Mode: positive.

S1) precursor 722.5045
121.065 17 C8H9O+
131.070 9 C6H11O3+
133.086 100 C6H13O3+
147.080 14 C10H11O+
149.096 8 C10H13O+
165.091 18 C10H13O2+
177.112 23 C8H17O4+
247.205 54 C17H27O+
273.221 7 C19H29O+
291.231 76 C19H31O2+
Tentatively CCCCCCCCCc1ccc(OCCOCCOCCOCCOCCOCCOCCOCCOCCOCCOCCO)cc1 or a related isomer (C37H68O12, [M+NH4]+). Class: Phenol ethers. Eluted at 14.0 min.
Possible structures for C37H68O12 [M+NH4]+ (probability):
- CCCCCCCCCc1ccc(OCCOCCOCCOCCOCCOCCOCCOCCOCCOCCOCCO)cc1: 0.34
- CCCCCCC(C)(C)c1ccc(OCCOCCOCCOCCOCCOCCOCCOCCOCCOCCOCCO)cc1: 0.05
- CCC(C)CCC(CC)c1ccc(OCCOCCOCCOCCOCCOCCOCCOCCOCCOCCOCCO)cc1: 0.05
- CCCCCC(C)(CC)c1ccc(OCCOCCOCCOCCOCCOCCOCCOCCOCCOCCOCCO)cc1: 0.04
- something else: 0.52

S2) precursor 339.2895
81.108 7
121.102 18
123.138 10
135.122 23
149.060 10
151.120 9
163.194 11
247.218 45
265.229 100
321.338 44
Ion formula C21H39O3+; adduct and structure open. This scan alone may not settle the call. Some main peaks are unassigned, so the spectrum may be mixed. Eluted at 14.1 min.

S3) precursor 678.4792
121.065 19 C8H9O+
131.070 7 C6H11O3+
133.086 100 C6H13O3+
147.080 14 C10H11O+
165.091 19 C10H13O2+
177.112 20 C8H17O4+
209.117 8 C12H17O3+
247.205 52 C17H27O+
273.221 7 C19H29O+
291.232 75 C19H31O2+
Tentatively CCCCCCCCCc1ccc(OCCOCCOCCOCCOCCOCCOCCOCCOCCOCCO)cc1 or a related isomer (C35H64O11, [M+NH4]+). Class: Phenol ethers. Eluted at 14.1 min.
Possible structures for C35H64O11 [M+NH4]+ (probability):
- CCCCCCCCCc1ccc(OCCOCCOCCOCCOCCOCCOCCOCCOCCOCCO)cc1: 0.27
- CC(C)CC(C)CC(C)c1ccc(OCCOCCOCCOCCOCCOCCOCCOCCOCCOCCO)cc1: 0.06
- CCC(C)CCC(CC)c1ccc(OCCOCCOCCOCCOCCOCCOCCOCCOCCOCCO)cc1: 0.06
- CCCCCCC(C)(C)c1ccc(OCCOCCOCCOCCOCCOCCOCCOCCOCCOCCO)cc1: 0.04
- CC(C)CCCCCCc1ccc(OCCOCCOCCOCCOCCOCCOCCOCCOCCOCCO)cc1: 0.03
- something else: 0.54

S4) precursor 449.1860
97.005 7 CH6O3P+
117.010 100
147.020 43 C5H8O3P+
149.036 11 C5H10O3P+
165.031 26 C5H10O4P+
179.046 12 C6H12O4P+
213.007 15 C5H11O5P2+
243.018 73 C6H13O6P2+
361.096 11 C15H23O6P2+ loss of C5H12O
417.159 16 C19H31O6P2+ loss of CH4O
Tentative composition C20H35O7P2+. Eluted at 14.2 min.

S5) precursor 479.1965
117.010 61
127.015 54 C2H8O4P+
147.020 39 C5H8O3P+
179.047 30 C6H12O4P+
209.057 21 C7H14O5P+
227.068 13
243.018 27 C6H13O6P2+
273.029 100 C7H15O7P2+
353.187 18 C19H30O4P+
479.194 18 C21H37O8P2+ (precursor)
Likely formula C21H36O8P2 ([M+H]+, ion C21H37O8P2+). Eluted at 14.2 min.
Possible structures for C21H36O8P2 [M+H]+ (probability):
- COP(=O)(OC)OCC1(CO)COP(Oc2ccc(C(C)(C)C)cc2C(C)(C)C)OC1 (in silico): 0.13
- something else: 0.87

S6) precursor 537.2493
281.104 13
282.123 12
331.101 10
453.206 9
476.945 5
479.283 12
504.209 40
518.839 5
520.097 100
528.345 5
Likely siloxane background ion. This scan alone may not settle the call. Eluted at 14.4 min.

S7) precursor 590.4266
121.065 56 C8H9O+
133.086 100
147.080 23 C10H11O+
149.096 19 C10H13O+
163.111 11 C11H15O+
165.091 34 C10H13O2+
177.112 13
209.116 11 C12H17O3+
247.205 80 C17H27O+
291.231 72 C19H31O2+
Tentatively CCCCCCCCCc1ccc(OCCOCCOCCOCCOCCOCCOCCOCCO)cc1 or a related isomer (C31H56O9, [M+NH4]+). Eluted at 14.4 min.
Possible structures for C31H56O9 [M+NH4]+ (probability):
- CCCCCCCCCc1ccc(OCCOCCOCCOCCOCCOCCOCCOCCO)cc1: 0.29
- CCC(C)CCC(CC)c1ccc(OCCOCCOCCOCCOCCOCCOCCOCCO)cc1: 0.04
- CCCCCCC(C)(C)c1ccc(OCCOCCOCCOCCOCCOCCOCCOCCO)cc1: 0.04
- CCCCC(CCCC)c1ccc(OCCOCCOCCOCCOCCOCCOCCOCCO)cc1: 0.03
- something else: 0.60

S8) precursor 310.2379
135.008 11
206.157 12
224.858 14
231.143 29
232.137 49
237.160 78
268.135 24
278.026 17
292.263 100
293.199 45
Tentative composition C18H32NO3+. This scan alone may not settle the call. Some main peaks are unassigned, so the spectrum may be mixed. Eluted at 14.5 min.

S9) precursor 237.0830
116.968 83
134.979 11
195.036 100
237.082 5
Reads as calcium adduct ion (CaC8H21O3S+). Eluted at 14.5 min.

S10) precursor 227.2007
95.086 11 C7H11+
97.101 9 C7H13+
109.101 12 C8H13+
121.101 10 C9H13+
129.070 14
135.117 12
149.133 8 C11H17+ loss of C3H10O2
191.179 25 C14H23+ loss of 2 H2O
209.190 15 C14H25O+ loss of H2O
227.200 100 C14H27O2+ (precursor)
Likely formula C14H26O2 ([M+H]+, ion C14H27O2+). Eluted at 14.7 min.
Possible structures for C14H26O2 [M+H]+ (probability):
- delta-Tetradecalactone, CCCCCCCCCC1CCCC(=O)O1: 0.27
- gamma-Tetradecalactone, CCCCCCCCCCC1CCC(=O)O1: 0.04
- something else: 0.69

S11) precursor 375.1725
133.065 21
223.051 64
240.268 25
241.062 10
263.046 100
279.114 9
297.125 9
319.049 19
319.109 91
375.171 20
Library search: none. Formula candidates: C21H28O4P+ (75% of fragment height). Mass differences fit C4H8 to 319.109. Eluted at 14.7 min.

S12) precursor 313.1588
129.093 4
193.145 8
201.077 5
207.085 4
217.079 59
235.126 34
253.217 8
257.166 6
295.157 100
Ion formula C23H21O+; adduct and structure open. This scan alone may not settle the call. Some main peaks are unassigned, so the spectrum may be mixed. Eluted at 14.7 min.

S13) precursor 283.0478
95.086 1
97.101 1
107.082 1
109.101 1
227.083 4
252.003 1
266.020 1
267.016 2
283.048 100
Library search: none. Formula candidates: C13H12KN2O3+ (71% of fragment height). Mass differences fit NH3 to 266.020. Small ions: 97.101 C7H13+, 95.086 C7H11+. Eluted at 14.9 min.

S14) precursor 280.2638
250.252 5 C17H32N+ loss of CH2O
251.002 3
262.252 5 C18H32N+ loss of H2O
265.019 6
280.263 100 C18H34NO+ (precursor)
Ion formula C18H34NO+; adduct and structure open. Eluted at 14.9 min.

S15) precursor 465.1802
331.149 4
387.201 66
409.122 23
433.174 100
Tentative composition C21H29N4O6S+. Another ion of the same compound would help confirm this. Some main peaks are unassigned, so the spectrum may be mixed. Eluted at 15.0 min.

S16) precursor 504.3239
108.044 9
165.109 3
319.111 5 C17H20O4P+
354.879 3
375.171 100 C21H28O4P+
431.234 68 C25H36O4P+ loss of C4H11N
445.230 3
487.296 18 C29H44O4P+ loss of NH3
Tentative composition C29H47NO4P+. Eluted at 15.0 min.
Possible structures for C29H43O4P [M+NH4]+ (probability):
- CC(C)(C)c1cc2c(c(C(C)(C)C)c1)OP(=O)(O)Oc1c(cc(C(C)(C)C)cc1C(C)(C)C)C2: 0.38
- something else: 0.62

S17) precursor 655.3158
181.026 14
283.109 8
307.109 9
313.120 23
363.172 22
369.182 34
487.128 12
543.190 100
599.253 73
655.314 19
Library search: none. Formula candidates: C40H44N2NaO5+ (100% of fragment height). Mass differences fit C4H8 to 599.253. Eluted at 15.0 min.

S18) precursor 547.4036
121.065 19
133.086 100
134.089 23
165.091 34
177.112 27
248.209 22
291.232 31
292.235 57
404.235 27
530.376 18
Tentative composition C29H56NO8+. What was isolated is the M+1 isotope of that ion. Eluted at 15.2 min.

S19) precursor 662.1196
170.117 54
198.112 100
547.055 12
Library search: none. Formula candidates: C25H28NO20+ (100% of fragment height). Under C25H28NO20+: assigned ions: 547.055 C20H19O18+, 198.112 C10H16NO3+, 170.117 C9H16NO2+. Eluted at 15.3 min.

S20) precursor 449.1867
117.010 100
147.020 40 C5H8O3P+
165.031 29 C5H10O4P+
179.046 13 C6H12O4P+
213.007 13 C5H11O5P2+
243.018 72 C6H13O6P2+
259.013 17 C6H13O7P2+
260.016 16
261.017 21
417.160 16 C19H31O6P2+ loss of CH4O
Tentative composition C20H35O7P2+. Eluted at 15.4 min.

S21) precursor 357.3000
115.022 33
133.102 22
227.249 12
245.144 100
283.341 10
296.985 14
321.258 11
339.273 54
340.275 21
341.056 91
Ion formula C21H41O4+; adduct and structure open. This scan alone may not settle the call. Some main peaks are unassigned, so the spectrum may be mixed. Eluted at 15.5 min.

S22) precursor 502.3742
121.065 30 C8H9O+
133.086 100
165.091 56 C10H13O2+
177.112 30
209.117 28 C12H17O3+
247.206 25 C17H27O+
291.232 69
359.206 94 C18H31O7+
361.274 37
485.347 31 C27H49O7+ loss of NH3
Tentatively CCCCCCCCCc1ccc(OCCOCCOCCOCCOCCOCCO)cc1 or a related isomer (C27H48O7, [M+NH4]+). Eluted at 15.5 min.
Possible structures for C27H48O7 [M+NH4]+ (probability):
- CCCCCCCCCc1ccc(OCCOCCOCCOCCOCCOCCO)cc1: 0.21
- CCCCCCC(C)(C)c1ccc(OCCOCCOCCOCCOCCOCCO)cc1: 0.09
- something else: 0.70

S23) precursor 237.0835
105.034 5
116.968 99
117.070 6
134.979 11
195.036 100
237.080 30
Reads as calcium adduct ion (CaC8H21O3S+). Eluted at 15.6 min.

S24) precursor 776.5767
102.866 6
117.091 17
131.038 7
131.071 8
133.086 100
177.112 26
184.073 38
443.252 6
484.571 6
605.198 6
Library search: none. Formula: undetermined. Small ions: 133.086 C6H13O3+, 131.071 C6H11O3+. Eluted at 15.6 min.

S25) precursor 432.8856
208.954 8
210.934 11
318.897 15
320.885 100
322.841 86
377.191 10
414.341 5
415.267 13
Likely inorganic or metal-containing ion. This scan alone may not settle the call. Eluted at 15.6 min.

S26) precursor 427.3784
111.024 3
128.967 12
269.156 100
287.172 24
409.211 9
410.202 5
Ion formula C26H51O4+; adduct and structure open. This scan alone may not settle the call. Some main peaks are unassigned, so the spectrum may be mixed. Eluted at 15.6 min.

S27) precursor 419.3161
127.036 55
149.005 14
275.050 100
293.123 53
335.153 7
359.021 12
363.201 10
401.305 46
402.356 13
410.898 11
Tentative composition C26H43O4+. Some main peaks are unassigned, so the spectrum may be mixed. Eluted at 15.7 min.

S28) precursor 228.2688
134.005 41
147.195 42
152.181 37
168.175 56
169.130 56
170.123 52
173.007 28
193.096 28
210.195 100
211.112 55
Tentative composition C15H34N+. Some main peaks are unassigned, so the spectrum may be mixed. Eluted at 15.7 min.

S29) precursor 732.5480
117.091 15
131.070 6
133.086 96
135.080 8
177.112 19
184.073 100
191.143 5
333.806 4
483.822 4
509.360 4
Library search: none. Formula: undetermined. Small ions: 135.080 C9H11O+, 133.086 C6H13O3+, 117.091 C6H13O2+. Eluted at 15.8 min.

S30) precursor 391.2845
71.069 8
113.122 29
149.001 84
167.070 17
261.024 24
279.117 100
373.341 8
Tentative composition C24H39O4+. Some main peaks are unassigned, so the spectrum may be mixed. Eluted at 15.9 min.

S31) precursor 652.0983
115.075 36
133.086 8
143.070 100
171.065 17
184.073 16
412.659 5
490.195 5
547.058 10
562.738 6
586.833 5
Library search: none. Formula: undetermined. Small ions: 143.070 C7H11O3+, 133.086 C6H13O3+, 115.075 C6H11O2+. Eluted at 15.9 min.

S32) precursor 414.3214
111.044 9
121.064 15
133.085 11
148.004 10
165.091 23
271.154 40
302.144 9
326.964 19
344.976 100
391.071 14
Tentative composition C23H44NO5+. Another ion of the same compound would help confirm this. Eluted at 15.9 min.

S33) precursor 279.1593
95.086 47 C7H11+
109.101 37 C8H13+
121.101 25 C9H13+
123.117 24 C9H15+
149.023 100 C8H5O3+
201.046 47
219.057 34
220.918 24
238.928 30
261.220 19
Likely formula C16H22O4 ([M+H]+, ion C16H23O4+). Class: Benzene and substituted derivatives. Eluted at 15.9 min.
Possible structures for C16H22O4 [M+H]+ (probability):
- Dibutyl phthalate, CCCCOC(=O)c1ccccc1C(=O)OCCCC: 0.30
- Diisobutyl phthalate, CC(C)COC(=O)c1ccccc1C(=O)OCC(C)C: 0.07
- something else: 0.63

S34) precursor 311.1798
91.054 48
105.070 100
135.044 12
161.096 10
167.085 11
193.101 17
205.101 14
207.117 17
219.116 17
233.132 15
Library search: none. Formula candidates: C24H23+ (86% of fragment height); C16H27N2O2S+ (98% of fragment height). Under C24H23+: main product ions: 233.132 C18H17+, 219.116 C17H15+, 207.117 C16H15+, 205.101 C16H13+, 193.101 C15H13+, 167.085 C13H11+, 105.070 C8H9+, 91.054 C7H7+. Mass differences fit C6H6 to 233.132. Eluted at 16.0 min.

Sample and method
Sample origin: Homo sapiens
Mass spectrometer: LTQ Orbitrap Velos
Study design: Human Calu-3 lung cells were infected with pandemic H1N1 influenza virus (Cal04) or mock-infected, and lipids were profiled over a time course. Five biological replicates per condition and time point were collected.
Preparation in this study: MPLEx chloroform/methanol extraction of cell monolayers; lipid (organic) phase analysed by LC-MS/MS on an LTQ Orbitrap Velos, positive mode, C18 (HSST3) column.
Material: cultured lung cells, lipid extract
Treatment: mock infection
Strain: Calu-3
Method: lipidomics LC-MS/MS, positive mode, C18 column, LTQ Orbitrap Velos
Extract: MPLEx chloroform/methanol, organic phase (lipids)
Time: 12 h
Dataset: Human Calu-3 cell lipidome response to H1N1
Keywords: omics, lipidomics, H7N9
